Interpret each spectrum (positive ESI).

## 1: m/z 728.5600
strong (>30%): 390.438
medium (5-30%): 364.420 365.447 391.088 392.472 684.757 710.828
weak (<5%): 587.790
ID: Composition C41H79NO7P+; not identified further. A better scan would help confirm this. Much of the strong signal is not assigned to this ion. tR 61.0 min.

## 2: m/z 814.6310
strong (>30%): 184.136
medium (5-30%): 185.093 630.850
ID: Tentative composition C46H89NO8P+. tR 61.0 min.

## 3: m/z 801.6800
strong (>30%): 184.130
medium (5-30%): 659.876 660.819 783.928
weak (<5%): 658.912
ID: Tentative composition C46H94N2O6P+. A better scan would help confirm this. Much of the strong signal is not assigned to this ion. tR 61.1 min.

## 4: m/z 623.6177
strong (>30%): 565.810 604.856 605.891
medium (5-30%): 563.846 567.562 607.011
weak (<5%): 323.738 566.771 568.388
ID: Likely inorganic or metal-containing ion. tR 61.1 min.

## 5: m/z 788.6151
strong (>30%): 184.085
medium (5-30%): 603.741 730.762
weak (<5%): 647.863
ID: Tentative composition C44H87NO8P+. tR 61.1 min.

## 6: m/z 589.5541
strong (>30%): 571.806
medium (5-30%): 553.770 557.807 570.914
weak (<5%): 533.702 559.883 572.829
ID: Likely inorganic or metal-containing ion. tR 61.1 min.

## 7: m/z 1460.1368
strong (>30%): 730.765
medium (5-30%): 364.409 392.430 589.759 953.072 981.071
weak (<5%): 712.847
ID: Composition C82H161N2O14P2+; not identified further. Another ion of the same compound would help confirm this. Much of the strong signal is not assigned to this ion. tR 61.1 min.

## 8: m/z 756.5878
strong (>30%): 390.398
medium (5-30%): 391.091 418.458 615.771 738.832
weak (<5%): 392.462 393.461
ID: Composition C43H83NO7P+; not identified further. A better scan would help confirm this. Much of the strong signal is not assigned to this ion. tR 61.2 min.

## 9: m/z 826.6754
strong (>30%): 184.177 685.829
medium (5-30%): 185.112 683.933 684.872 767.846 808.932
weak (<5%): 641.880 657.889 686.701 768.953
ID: Tentative composition C48H92NO9+. Another ion of the same compound would help confirm this. Much of the strong signal is not assigned to this ion. tR 61.2 min.

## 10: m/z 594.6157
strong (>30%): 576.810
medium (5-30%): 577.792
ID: Likely inorganic or metal-containing ion. tR 61.3 min.

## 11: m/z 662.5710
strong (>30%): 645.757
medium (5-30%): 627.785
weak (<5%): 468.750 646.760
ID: Composition C41H76NO5+; not identified further. A better scan would help confirm this. Much of the strong signal is not assigned to this ion. tR 61.3 min.

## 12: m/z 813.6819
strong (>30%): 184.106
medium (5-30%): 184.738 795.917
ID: Tentative composition C47H94N2O6P+. A better scan would help confirm this. Much of the strong signal is not assigned to this ion. tR 61.4 min.

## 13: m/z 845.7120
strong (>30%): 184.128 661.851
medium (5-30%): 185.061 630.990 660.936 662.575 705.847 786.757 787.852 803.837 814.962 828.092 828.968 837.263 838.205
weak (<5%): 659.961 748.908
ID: Composition C48H98N2O7P+; not identified further. A better scan would help confirm this. Much of the strong signal is not assigned to this ion. tR 61.5 min.

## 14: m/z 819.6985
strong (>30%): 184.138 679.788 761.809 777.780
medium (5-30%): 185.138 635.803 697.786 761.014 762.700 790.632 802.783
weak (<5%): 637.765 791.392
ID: Tentative composition C46H96N2O7P+. A better scan would help confirm this. Much of the strong signal is not assigned to this ion. tR 61.6 min.

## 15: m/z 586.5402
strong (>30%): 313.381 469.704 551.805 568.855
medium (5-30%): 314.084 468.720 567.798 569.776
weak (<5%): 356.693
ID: Tentative composition C35H72NO5+. A better scan would help confirm this. Much of the strong signal is not assigned to this ion. tR 61.6 min.

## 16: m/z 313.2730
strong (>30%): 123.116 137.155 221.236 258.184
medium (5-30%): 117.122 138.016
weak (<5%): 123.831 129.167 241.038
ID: Tentative composition C19H37O3+. Much of the strong signal is not assigned to this ion. tR 61.6 min.

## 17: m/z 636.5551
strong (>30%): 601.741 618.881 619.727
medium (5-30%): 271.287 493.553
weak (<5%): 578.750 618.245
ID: Likely inorganic or metal-containing ion. tR 61.6 min.

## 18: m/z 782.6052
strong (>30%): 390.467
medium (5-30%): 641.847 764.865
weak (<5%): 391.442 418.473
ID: Tentative composition C45H85NO7P+. A better scan would help confirm this. Much of the strong signal is not assigned to this ion. tR 61.7 min.

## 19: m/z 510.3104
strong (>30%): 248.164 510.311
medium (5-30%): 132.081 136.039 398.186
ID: [M+H]+ of C33H39N3O2, probably Cyasorb, CCCCCCCCOc1ccc(-c2nc(-c3ccc(C)cc3C)nc(-c3ccc(C)cc3C)n2)c(O)c1. Likely class: Phenol ethers. tR 61.7 min.
Peak assignments: 510.311: precursor; 398.186: C25H24N3O2+ (loss of C8H16); 248.164: C15H22NO2+; 136.039: C7H6NO2+; 132.081: C9H10N+
Ranked candidates for C33H39N3O2 [M+H]+: Cyasorb, CCCCCCCCOc1ccc(-c2nc(-c3ccc(C)cc3C)nc(-c3ccc(C)cc3C)n2)c(O)c1, p=0.82; CCCCC(CC)COc1ccc(-c2nc(-c3ccc(C)cc3C)nc(-c3ccc(C)cc3C)n2)c(O)c1, p=0.03; something else, p=0.15

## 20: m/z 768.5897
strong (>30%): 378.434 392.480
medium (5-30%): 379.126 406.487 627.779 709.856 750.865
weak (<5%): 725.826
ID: Tentative composition C44H83NO7P+. Much of the strong signal is not assigned to this ion. tR 61.7 min.

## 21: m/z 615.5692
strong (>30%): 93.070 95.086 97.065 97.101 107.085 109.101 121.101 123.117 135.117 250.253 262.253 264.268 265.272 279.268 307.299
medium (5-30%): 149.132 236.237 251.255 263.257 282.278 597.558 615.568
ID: Neutral losses: H2O to 597.558. Formula candidates: C36H75N2O5+ 0.63. Top candidate: [M+H]+ of C36H74N2O5. Under C36H75N2O5+: fragments: 597.558 C36H73N2O4+, 307.299 C21H39O+, 282.278 C18H36NO+, 279.268 C19H35O+, 264.268 C18H34N+, 262.253 C18H32N+, 250.253 C17H32N+, 236.237 C16H30N+, 149.132 C11H17+, 135.117 C10H15+, 123.117 C9H15+, 121.101 C9H13+, 109.101 C8H13+, 107.085 C8H11+, 97.101 C7H13+, 97.065 C6H9O+, 95.086 C7H11+, 93.070 C7H9+. tR 61.7 min.

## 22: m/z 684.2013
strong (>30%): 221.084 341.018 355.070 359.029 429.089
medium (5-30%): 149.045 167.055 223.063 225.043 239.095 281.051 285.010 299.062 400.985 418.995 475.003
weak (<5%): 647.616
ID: Likely siloxane background ion. tR 61.7 min.

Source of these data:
Species: Homo sapiens
MS platform: LTQ Orbitrap Velos
Run details: time: 48 h; material: primary human airway epithelial cells; treatment: icMERS-CoV infection; method: lipidomics LC-MS/MS positive mode, HSS T3 column, LTQ Orbitrap Velos
Project: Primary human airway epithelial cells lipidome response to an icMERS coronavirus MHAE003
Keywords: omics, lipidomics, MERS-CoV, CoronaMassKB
